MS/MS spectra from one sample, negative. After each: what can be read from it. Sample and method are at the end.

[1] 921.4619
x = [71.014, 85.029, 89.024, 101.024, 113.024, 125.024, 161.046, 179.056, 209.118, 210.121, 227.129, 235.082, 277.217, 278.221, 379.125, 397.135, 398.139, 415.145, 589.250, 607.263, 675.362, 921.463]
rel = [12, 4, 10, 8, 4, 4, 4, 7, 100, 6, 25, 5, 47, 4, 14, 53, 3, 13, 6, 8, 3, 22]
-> Small ions: 101.024 C4H5O3-, 89.024 C3H5O3-, 71.014 C3H3O2-. No formula scored well. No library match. Energy setting: 27.5.

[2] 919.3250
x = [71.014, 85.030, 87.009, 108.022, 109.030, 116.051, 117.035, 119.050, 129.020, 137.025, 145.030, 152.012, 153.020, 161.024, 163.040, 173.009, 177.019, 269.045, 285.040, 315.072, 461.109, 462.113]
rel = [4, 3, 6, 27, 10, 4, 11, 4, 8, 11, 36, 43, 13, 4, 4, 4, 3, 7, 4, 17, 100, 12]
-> Small ions: 129.020 C5H5O4-, 109.030 C6H5O2-, 87.009 C3H3O3-. No formula scored well. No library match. Energy setting: 27.5.

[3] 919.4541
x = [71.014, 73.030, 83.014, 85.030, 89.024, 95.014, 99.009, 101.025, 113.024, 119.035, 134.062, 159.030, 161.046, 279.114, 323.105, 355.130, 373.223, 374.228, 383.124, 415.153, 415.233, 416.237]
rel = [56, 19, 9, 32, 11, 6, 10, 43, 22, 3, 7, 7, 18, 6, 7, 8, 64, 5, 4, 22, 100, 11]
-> Ion formula probably C44H71O20-. Confidence 0.68. Energy setting: 27.5.
Peak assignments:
  m/z 71.014 C3H3O2-
  m/z 73.030 C3H5O2-
  m/z 83.014 C4H3O2-
  m/z 85.030 C4H5O2-
  m/z 89.024 C3H5O3-
  m/z 95.014 C5H3O2-
  m/z 99.009 C4H3O3-
  m/z 101.025 C4H5O3-
  m/z 113.024 C5H5O3-
  m/z 159.030 C6H7O5-
  m/z 161.046 C6H9O5-
  m/z 373.223 C19H33O7-
  m/z 415.233 C21H35O8-

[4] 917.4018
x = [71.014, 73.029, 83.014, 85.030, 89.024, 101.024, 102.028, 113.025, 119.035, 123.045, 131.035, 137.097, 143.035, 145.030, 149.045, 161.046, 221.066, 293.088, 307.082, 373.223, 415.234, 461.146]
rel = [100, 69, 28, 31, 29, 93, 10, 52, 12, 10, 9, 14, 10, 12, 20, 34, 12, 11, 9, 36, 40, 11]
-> [M+HCOO]- of C42H64O19; a weak lead is Thevetin A, COC1C(O)C(OC2CCC3(C=O)C(CCC4C3CCC3(C)C(C5=CC(=O)OC5)CCC43O)C2)OC(C)C1OC1OC(COC2OC(CO)C(O)C(O)C2O)C(O)C(O)C1O or something close to it. Likely class: Steroids and steroid derivatives. Confidence 0.50. Energy setting: 27.5.
Peak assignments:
  m/z 71.014 C3H3O2-
  m/z 73.029 C3H5O2-
  m/z 83.014 C4H3O2-
  m/z 85.030 C4H5O2-
  m/z 89.024 C3H5O3-
  m/z 101.024 C4H5O3-
  m/z 113.025 C5H5O3-
  m/z 119.035 C4H7O4-
  m/z 123.045 C7H7O2-
  m/z 131.035 C5H7O4-
  m/z 137.097 C9H13O-
  m/z 143.035 C6H7O4-
  m/z 145.030 C9H5O2-
  m/z 149.045 C5H9O5-
  m/z 161.046 C6H9O5-
  m/z 307.082 C15H15O7-
  m/z 373.223 C19H33O7-
  m/z 415.234 C21H35O8-
  m/z 461.146 C23H25O10-

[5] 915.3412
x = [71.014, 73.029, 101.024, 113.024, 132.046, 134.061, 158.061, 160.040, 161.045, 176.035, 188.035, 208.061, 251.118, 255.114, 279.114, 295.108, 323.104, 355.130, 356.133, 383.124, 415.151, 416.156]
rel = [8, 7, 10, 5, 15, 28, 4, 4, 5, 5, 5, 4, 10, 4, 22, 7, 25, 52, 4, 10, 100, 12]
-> Ion formula probably C44H55N2O19-. Confidence 0.57. Energy setting: 27.5.
Peak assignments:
  m/z 71.014 C3H3O2-
  m/z 73.029 C3H5O2-
  m/z 101.024 C4H5O3-
  m/z 113.024 C5H5O3-
  m/z 132.046 C8H6NO-
  m/z 134.061 C8H8NO-
  m/z 160.040 C9H6NO2-
  m/z 161.045 C6H9O5-
  m/z 176.035 C9H6NO3-
  m/z 188.035 C10H6NO3-
  m/z 279.114 C17H15N2O2-
  m/z 323.104 C18H15N2O4-
  m/z 355.130 C19H19N2O5-

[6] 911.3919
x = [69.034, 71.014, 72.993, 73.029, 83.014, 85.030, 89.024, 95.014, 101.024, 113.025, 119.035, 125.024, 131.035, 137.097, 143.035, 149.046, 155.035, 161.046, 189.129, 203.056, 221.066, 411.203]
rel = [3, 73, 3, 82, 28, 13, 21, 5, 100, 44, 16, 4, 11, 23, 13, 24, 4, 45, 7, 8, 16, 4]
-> Ion formula probably C44H63O20-. Confidence 0.78. Energy setting: 27.5.
Structure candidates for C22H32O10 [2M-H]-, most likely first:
  CC1=CC(=O)CC(C)(C)C1C=CC(C)OC1OC(COC(=O)CC(=O)O)C(O)C(O)C1O (in silico) 0.18
  something else 0.82
Peak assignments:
  m/z 71.014 C3H3O2-
  m/z 73.029 C3H5O2-
  m/z 83.014 C4H3O2-
  m/z 85.030 C4H5O2-
  m/z 89.024 C3H5O3-
  m/z 95.014 C5H3O2-
  m/z 101.024 C4H5O3-
  m/z 113.025 C5H5O3-
  m/z 119.035 C4H7O4-
  m/z 125.024 C6H5O3-
  m/z 131.035 C5H7O4-
  m/z 137.097 C9H13O-
  m/z 143.035 C6H7O4-
  m/z 149.046 C5H9O5-
  m/z 161.046 C6H9O5-
  m/z 189.129 C13H17O-
  m/z 203.056 C8H11O6-
  m/z 221.066 C8H13O7-
  m/z 411.203 C21H31O8-

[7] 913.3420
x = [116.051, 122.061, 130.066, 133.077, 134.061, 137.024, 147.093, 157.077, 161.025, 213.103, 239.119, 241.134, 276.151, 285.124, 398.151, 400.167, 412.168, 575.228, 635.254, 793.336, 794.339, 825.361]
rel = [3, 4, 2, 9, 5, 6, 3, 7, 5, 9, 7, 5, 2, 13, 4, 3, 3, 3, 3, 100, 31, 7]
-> Small ions: 137.024 C7H5O3-, 133.077 C8H9N2-. No formula scored well. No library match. Energy setting: 27.5.

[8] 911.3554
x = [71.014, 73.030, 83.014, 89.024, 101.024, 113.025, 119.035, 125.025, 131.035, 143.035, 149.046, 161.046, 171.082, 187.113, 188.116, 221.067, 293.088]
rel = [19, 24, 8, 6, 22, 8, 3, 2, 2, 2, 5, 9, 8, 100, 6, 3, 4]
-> Small ions: 161.046 C6H9O5-, 113.025 C5H5O3-, 101.024 C4H5O3-, 89.024 C3H5O3-, 83.014 C4H3O2-, 73.030 C3H5O2-, 71.014 C3H3O2-. No formula scored well. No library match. Energy setting: 27.5.

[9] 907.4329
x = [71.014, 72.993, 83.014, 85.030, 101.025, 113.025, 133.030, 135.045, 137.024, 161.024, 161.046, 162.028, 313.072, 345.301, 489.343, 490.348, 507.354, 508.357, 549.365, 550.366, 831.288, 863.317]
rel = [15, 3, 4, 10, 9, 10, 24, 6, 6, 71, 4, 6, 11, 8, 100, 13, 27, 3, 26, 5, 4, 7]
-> Ion formula probably C46H67O18-. Confidence 0.60. Energy setting: 27.5.
Peak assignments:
  m/z 71.014 C3H3O2-
  m/z 83.014 C4H3O2-
  m/z 85.030 C4H5O2-
  m/z 101.025 C4H5O3-
  m/z 113.025 C5H5O3-
  m/z 133.030 C8H5O2-
  m/z 135.045 C8H7O2-
  m/z 137.024 C7H5O3-
  m/z 161.024 C9H5O3-
  m/z 161.046 C6H9O5-
  m/z 313.072 C17H13O6-
  m/z 345.301 C20H41O4-
  m/z 489.343 C26H49O8-
  m/z 507.354 C26H51O9-
  m/z 549.365 C28H53O10-

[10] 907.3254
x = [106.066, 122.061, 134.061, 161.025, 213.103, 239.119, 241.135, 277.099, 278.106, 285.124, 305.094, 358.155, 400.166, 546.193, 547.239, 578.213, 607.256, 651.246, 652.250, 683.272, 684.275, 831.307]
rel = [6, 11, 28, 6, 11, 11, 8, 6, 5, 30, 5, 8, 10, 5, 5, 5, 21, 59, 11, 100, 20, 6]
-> Small ions: 122.061 C7H8NO-, 106.066 C7H8N-. No formula scored well. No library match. Energy setting: 27.5.

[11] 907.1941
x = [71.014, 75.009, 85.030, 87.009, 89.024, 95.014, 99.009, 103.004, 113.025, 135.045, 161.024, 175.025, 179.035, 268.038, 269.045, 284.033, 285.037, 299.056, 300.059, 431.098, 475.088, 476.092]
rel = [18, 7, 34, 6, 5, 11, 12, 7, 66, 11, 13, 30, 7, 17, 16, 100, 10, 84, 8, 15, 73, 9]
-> Small ions: 113.025 C5H5O3-, 103.004 C3H3O4-, 99.009 C4H3O3-, 95.014 C5H3O2-, 87.009 C3H3O3-, 85.030 C4H5O2-, 75.009 C2H3O3-, 71.014 C3H3O2-. No formula scored well. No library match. Energy setting: 27.5.

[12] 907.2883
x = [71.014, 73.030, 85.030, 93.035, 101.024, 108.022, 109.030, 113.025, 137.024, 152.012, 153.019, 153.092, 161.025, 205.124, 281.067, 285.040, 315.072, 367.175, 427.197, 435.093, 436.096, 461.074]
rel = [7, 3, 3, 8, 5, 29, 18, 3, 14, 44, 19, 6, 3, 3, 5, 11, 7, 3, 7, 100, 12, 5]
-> Ion formula probably C42H51O22-. Confidence 0.83. Energy setting: 27.5.
Peak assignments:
  m/z 71.014 C3H3O2-
  m/z 93.035 C6H5O-
  m/z 101.024 C4H5O3-
  m/z 108.022 C6H4O2-•
  m/z 109.030 C6H5O2-
  m/z 137.024 C7H5O3-
  m/z 152.012 C7H4O4-•
  m/z 153.019 C7H5O4-
  m/z 153.092 C9H13O2-
  m/z 281.067 C13H13O7-
  m/z 285.040 C15H9O6-
  m/z 315.072 C13H15O9-
  m/z 435.093 C20H19O11-
  m/z 461.074 C21H17O12-

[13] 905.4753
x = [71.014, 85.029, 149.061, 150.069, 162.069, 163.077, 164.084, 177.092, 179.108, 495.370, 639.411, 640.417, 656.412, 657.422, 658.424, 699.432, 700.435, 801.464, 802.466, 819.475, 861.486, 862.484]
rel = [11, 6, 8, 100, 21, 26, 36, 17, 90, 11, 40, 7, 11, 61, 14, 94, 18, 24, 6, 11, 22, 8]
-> Losses from the precursor: CO2 to 861.486, C3H2O3 to 819.475. Small ions: 85.029 C4H5O2-, 71.014 C3H3O2-. No formula scored well. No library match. Energy setting: 27.5.

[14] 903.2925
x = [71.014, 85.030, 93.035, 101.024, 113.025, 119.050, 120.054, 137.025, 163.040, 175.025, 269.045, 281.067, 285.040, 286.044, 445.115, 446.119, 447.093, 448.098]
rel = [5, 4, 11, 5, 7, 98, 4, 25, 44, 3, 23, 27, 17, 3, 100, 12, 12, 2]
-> Small ions: 113.025 C5H5O3-, 93.035 C6H5O-. No formula scored well. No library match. Energy setting: 27.5.

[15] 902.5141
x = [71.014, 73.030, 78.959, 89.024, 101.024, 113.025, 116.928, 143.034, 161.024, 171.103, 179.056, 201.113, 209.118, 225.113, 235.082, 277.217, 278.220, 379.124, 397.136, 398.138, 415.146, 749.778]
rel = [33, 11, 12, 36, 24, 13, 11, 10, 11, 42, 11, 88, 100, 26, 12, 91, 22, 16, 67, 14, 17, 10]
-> Small ions: 171.103 C9H15O3-, 113.025 C5H5O3-, 101.024 C4H5O3-, 89.024 C3H5O3-, 73.030 C3H5O2-, 71.014 C3H3O2-. No formula scored well. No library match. Energy setting: 27.5.

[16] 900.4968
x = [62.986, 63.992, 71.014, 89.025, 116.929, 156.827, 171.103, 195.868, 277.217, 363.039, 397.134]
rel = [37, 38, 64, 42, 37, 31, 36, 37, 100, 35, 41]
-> Ion formula probably C45H74NO17-. Energy setting: 27.5.

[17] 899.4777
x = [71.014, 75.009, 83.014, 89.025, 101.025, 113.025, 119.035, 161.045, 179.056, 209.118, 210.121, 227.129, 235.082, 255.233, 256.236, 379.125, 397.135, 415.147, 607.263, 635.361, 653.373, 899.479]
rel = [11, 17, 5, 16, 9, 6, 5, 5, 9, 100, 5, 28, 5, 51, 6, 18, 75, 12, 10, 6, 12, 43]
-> Small ions: 119.035 C4H7O4-, 113.025 C5H5O3-, 101.025 C4H5O3-, 89.025 C3H5O3-, 75.009 C2H3O3-, 71.014 C3H3O2-. No formula scored well. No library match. Energy setting: 27.5.

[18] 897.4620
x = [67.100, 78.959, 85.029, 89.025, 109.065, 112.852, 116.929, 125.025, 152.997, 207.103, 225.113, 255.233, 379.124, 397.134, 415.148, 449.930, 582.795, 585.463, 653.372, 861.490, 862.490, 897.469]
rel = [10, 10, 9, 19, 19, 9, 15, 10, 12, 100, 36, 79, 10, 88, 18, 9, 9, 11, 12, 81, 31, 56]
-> Small ions: 125.025 C6H5O3-, 89.025 C3H5O3-, 85.029 C4H5O2-. No formula scored well. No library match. Energy setting: 27.5.

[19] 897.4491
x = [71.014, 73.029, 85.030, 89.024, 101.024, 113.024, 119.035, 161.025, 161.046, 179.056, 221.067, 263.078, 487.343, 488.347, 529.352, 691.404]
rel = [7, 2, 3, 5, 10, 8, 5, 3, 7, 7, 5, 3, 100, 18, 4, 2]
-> Likely formula C45H70O18 ([M-H]-, ion C45H69O18-). Confidence 0.88. Energy setting: 27.5.
Peak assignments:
  m/z 71.014 C3H3O2-
  m/z 89.024 C3H5O3-
  m/z 101.024 C4H5O3-
  m/z 113.024 C5H5O3-
  m/z 119.035 C4H7O4-
  m/z 161.046 C6H9O5-
  m/z 179.056 C6H11O6-
  m/z 221.067 C8H13O7-
  m/z 487.343 C30H47O5-

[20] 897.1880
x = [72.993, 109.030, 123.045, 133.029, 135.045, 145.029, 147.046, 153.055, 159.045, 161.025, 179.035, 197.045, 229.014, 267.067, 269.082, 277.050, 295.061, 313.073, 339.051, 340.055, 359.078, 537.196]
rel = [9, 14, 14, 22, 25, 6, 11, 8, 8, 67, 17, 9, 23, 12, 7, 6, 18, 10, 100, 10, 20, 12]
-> Small ions: 123.045 C7H7O2-, 109.030 C6H5O2-, 72.993 C2HO3-. No formula scored well. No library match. Energy setting: 27.5.

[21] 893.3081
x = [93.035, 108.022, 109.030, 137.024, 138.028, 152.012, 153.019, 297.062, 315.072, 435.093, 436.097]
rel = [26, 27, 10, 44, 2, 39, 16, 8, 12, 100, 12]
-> Small ions: 153.019 C7H5O4-, 137.024 C7H5O3-, 109.030 C6H5O2-, 93.035 C6H5O-. No formula scored well. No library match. Energy setting: 27.5.

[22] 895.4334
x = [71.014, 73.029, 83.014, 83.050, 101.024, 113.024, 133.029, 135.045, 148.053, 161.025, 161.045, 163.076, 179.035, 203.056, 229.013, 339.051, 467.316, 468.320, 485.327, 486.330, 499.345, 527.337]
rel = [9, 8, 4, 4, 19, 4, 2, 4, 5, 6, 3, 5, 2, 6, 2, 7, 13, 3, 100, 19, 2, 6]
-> Ion formula probably C45H67O18-. Confidence 0.79. Energy setting: 27.5.
Peak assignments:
  m/z 71.014 C3H3O2-
  m/z 73.029 C3H5O2-
  m/z 83.014 C4H3O2-
  m/z 83.050 C5H7O-
  m/z 101.024 C4H5O3-
  m/z 135.045 C8H7O2-
  m/z 161.025 C9H5O3-
  m/z 163.076 C10H11O2-
  m/z 203.056 C8H11O6-
  m/z 485.327 C30H45O5-

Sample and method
Species named by the depositors: Perilla frutescens
MS platform: Q Exactive
Study: Reference metabolome of Perilla frutescens, several tissues, redundant spectra removed
